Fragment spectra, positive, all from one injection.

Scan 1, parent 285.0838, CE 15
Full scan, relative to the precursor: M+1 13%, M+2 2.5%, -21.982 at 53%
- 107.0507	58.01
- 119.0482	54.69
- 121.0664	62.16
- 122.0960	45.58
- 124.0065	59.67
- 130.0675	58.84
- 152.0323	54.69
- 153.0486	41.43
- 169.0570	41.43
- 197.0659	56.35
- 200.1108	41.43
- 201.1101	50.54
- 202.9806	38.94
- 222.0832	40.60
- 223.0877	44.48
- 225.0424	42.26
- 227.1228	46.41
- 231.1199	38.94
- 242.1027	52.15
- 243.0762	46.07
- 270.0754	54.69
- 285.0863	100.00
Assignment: Best ion formula, uncertain: C13H14N2NaO4+. This scan alone may not settle the call. Some main peaks are unassigned, so the spectrum may be mixed. Retention 135 s.

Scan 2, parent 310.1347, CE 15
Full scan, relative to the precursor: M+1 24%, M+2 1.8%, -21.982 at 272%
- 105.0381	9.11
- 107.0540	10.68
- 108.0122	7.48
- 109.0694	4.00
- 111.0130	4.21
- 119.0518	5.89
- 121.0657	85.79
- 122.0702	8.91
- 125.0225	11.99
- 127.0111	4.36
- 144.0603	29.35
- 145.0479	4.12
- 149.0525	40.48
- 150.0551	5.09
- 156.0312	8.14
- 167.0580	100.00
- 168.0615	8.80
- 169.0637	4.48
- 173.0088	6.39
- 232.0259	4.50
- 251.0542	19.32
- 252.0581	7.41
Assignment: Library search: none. Formula: undetermined. Mass differences fit C8H13NO5 to 107.0540. Fragments with one fitting formula: 121.0657 C8H9O+. Retention 357 s.

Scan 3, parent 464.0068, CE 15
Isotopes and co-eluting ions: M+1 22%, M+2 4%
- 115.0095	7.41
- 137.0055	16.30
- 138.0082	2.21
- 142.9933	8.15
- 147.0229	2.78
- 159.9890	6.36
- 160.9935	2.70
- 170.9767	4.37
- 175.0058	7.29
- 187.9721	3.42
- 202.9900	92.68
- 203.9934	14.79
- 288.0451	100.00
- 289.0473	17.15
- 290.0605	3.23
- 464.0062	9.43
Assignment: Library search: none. Formula candidates: C14H14N3O11S2+ 0.28. Retention 368 s.

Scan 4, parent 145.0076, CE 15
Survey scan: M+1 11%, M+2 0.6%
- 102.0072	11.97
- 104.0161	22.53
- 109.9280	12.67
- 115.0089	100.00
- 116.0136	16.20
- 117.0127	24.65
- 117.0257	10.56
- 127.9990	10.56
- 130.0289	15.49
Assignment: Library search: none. Formula candidates: C4H5N2O2S+ 0.16. Mass differences fit CO to 117.0127. Retention 369 s.

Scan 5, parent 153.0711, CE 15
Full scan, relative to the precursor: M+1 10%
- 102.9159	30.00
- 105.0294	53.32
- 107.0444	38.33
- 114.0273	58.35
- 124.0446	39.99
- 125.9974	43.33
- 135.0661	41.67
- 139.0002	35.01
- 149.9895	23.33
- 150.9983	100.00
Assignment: Best ion formula, uncertain: C12H9+. Possibly formed in the source. Some main peaks are unassigned, so the spectrum may be mixed. Retention 393 s.

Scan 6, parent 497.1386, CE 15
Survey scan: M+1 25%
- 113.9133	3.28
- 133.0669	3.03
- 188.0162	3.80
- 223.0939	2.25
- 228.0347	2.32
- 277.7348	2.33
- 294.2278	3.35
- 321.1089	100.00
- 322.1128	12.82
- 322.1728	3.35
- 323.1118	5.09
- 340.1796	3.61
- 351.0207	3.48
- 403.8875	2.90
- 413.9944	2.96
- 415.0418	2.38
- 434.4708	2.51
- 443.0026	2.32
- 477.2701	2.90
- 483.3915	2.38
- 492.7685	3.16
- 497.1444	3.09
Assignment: Best ion formula, uncertain: C24H26NaO10+. This scan alone may not settle the call. Retention 314 s.
Peak assignments: m/z 321.1089 C18H18NaO4+ (C6H8O6 lost) | m/z 497.1444 C24H26NaO10+ (precursor)

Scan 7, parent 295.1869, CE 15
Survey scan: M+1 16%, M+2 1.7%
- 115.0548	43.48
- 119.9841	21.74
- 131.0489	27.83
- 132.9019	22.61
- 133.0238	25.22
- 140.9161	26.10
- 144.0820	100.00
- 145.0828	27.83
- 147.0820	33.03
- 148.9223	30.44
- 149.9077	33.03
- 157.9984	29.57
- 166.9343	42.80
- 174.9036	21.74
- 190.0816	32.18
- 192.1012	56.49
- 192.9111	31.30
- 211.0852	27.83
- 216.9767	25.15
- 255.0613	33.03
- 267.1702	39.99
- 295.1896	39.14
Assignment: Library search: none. Formula: undetermined. Retention 230 s.

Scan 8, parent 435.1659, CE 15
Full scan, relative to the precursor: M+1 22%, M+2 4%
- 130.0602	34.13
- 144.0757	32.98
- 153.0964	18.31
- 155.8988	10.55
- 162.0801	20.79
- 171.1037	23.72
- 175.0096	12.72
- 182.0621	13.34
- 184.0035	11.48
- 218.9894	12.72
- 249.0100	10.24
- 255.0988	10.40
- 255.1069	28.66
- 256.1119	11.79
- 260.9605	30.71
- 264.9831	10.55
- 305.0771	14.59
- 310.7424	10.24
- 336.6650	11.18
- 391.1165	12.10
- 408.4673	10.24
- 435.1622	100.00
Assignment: Best ion formula, uncertain: C22H27O9+. Another ion of the same compound would help confirm this. Some main peaks are unassigned, so the spectrum may be mixed. Retention 287 s.

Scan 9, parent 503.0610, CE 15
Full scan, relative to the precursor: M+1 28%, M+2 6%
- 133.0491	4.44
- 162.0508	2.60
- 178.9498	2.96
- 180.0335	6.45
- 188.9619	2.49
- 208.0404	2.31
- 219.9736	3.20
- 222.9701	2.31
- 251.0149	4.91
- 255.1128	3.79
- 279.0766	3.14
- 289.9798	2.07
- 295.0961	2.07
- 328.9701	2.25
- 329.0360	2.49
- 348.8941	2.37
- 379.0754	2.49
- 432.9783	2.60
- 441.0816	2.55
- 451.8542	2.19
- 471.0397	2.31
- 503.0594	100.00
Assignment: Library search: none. Formula candidates: C13H21N4O13P2+ 0.14. Retention 373 s.

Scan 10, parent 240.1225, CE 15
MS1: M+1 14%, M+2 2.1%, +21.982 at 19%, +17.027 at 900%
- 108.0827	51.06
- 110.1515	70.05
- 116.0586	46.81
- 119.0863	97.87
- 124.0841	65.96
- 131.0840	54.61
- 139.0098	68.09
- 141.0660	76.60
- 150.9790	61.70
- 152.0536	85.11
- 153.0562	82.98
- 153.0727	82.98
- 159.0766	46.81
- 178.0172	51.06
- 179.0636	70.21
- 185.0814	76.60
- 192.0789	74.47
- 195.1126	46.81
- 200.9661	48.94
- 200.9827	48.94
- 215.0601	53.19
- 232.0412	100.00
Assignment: The ion is C12H18NO4+. Another ion of the same compound would help confirm this. Some main peaks are unassigned, so the spectrum may be mixed. Retention 178 s.

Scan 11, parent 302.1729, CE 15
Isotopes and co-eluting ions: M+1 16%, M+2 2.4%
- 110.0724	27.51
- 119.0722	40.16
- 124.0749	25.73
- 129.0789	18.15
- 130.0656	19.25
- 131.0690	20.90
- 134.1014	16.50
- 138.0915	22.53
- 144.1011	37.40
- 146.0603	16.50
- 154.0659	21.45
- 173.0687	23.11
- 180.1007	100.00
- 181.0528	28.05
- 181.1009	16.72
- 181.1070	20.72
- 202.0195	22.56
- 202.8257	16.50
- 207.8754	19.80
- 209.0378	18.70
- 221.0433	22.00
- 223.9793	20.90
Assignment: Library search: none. Formula candidates: C18H24NO3+ 0.23. Fragments with one fitting formula: 130.0656 C9H8N+. Commonly read as 130.0656 (indole methylene), though other structures fit. Retention 214 s.

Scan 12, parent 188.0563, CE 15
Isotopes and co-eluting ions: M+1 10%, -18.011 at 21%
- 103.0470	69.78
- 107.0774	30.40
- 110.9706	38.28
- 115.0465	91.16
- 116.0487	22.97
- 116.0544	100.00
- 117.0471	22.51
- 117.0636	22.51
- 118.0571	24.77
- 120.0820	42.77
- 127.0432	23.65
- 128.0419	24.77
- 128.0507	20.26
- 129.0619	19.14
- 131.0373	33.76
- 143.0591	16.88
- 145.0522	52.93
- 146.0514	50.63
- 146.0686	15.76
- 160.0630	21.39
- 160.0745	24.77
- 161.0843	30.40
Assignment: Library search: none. Formula: undetermined. Retention 198 s.

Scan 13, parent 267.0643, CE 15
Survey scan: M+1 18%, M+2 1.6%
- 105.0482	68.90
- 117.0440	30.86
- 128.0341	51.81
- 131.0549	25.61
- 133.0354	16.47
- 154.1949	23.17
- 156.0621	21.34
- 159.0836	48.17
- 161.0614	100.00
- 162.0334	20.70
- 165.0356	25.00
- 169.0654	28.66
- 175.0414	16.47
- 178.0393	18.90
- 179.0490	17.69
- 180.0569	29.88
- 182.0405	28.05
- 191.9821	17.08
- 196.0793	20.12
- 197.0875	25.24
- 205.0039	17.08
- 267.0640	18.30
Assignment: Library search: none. Formula: undetermined. Fragments with one fitting formula: 128.0341 C5H6NO3+. Retention 352 s.

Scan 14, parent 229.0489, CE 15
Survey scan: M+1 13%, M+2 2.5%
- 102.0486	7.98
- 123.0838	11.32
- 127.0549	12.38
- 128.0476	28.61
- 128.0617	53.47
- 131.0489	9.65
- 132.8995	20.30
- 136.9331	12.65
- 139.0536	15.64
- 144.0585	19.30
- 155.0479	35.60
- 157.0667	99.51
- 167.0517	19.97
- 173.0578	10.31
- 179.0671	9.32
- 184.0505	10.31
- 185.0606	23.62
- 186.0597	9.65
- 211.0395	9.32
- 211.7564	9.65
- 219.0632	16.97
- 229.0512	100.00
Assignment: The ion is C13H9O4+. Retention 306 s.

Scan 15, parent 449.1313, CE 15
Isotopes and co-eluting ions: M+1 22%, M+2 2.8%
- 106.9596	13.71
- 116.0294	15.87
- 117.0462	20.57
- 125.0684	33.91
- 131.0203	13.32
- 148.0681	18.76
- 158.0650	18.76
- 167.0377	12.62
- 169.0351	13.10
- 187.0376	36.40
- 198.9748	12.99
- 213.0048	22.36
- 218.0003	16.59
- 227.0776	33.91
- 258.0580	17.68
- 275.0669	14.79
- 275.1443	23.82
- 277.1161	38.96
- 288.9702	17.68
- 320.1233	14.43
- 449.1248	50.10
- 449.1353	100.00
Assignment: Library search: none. Formula: undetermined. Retention 278 s.

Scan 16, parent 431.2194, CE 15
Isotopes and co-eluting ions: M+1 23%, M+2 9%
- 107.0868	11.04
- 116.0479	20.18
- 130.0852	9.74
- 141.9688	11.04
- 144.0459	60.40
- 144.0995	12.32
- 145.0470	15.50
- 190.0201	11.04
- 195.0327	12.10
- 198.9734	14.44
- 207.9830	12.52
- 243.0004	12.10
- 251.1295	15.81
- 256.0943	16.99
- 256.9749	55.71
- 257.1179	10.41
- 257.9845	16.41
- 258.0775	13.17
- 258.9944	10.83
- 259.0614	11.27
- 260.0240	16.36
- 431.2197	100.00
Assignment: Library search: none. Formula: undetermined. Fragments with one fitting formula: 107.0868 C8H11+. Retention 148 s.

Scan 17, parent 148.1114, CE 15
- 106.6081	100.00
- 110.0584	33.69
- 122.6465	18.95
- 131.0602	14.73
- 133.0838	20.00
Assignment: Best ion formula, uncertain: C10H14N+. Some main peaks are unassigned, so the spectrum may be mixed. The spectrum may be mixed. Retention 480 s.

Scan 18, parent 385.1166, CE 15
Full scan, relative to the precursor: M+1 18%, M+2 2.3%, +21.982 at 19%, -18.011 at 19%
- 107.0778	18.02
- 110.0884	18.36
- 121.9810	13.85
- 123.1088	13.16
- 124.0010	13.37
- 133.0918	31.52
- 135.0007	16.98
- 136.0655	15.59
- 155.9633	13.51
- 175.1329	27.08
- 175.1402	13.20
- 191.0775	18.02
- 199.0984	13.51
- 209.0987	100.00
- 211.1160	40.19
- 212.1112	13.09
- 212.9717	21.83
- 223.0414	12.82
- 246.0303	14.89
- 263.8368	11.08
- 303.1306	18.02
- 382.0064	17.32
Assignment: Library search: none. Formula candidates: C15H21N4O6S+ 0.13. Retention 199 s.

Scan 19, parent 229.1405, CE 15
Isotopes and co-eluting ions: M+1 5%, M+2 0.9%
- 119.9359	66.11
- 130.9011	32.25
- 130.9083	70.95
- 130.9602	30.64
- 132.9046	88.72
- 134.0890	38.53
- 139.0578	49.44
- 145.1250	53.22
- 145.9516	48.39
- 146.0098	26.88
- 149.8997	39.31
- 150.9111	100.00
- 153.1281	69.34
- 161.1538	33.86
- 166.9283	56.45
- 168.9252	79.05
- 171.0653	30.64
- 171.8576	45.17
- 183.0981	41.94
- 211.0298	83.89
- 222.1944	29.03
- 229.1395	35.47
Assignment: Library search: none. Formula: undetermined. Mass differences fit C2H6O to 183.0981. Fragments with one fitting formula: 161.1538 C9H21O2+. Retention 7 s.

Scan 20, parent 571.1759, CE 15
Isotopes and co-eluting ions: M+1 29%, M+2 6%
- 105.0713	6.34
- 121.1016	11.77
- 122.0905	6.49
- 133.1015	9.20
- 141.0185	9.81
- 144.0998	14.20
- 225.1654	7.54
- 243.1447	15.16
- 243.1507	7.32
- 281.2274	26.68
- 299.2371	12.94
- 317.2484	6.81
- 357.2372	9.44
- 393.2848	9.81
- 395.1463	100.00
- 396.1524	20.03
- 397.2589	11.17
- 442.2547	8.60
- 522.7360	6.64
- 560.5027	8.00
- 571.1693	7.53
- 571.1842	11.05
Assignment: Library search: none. Formula: undetermined. Mass differences fit C6H8O6 to 395.1463. Fragments with one fitting formula: 133.1015 C10H13+, 121.1016 C9H13+. Retention 407 s.

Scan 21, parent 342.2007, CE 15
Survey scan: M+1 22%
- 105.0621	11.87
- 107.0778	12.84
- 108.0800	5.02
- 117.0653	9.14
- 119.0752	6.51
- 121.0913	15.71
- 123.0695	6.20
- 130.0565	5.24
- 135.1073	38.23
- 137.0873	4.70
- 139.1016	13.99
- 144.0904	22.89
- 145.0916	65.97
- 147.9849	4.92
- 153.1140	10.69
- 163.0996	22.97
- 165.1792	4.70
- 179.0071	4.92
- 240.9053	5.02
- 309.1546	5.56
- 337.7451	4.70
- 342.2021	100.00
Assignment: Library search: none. Formula: undetermined. Fragments with one fitting formula: 117.0653 C4H9N2O2+. Retention 208 s.

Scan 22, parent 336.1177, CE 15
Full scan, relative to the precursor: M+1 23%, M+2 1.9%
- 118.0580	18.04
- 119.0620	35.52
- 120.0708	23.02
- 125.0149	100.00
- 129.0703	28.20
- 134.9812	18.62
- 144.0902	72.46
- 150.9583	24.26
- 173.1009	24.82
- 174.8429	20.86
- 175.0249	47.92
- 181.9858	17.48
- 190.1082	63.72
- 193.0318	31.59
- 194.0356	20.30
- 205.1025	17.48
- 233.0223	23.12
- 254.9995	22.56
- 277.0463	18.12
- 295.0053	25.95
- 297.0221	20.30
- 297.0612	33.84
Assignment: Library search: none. Formula: undetermined. Mass differences fit C3H9N to 277.0463. Fragments with one fitting formula: 129.0703 C10H9+. Retention 201 s.

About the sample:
Instrument: Waters SYNAPT G2-S
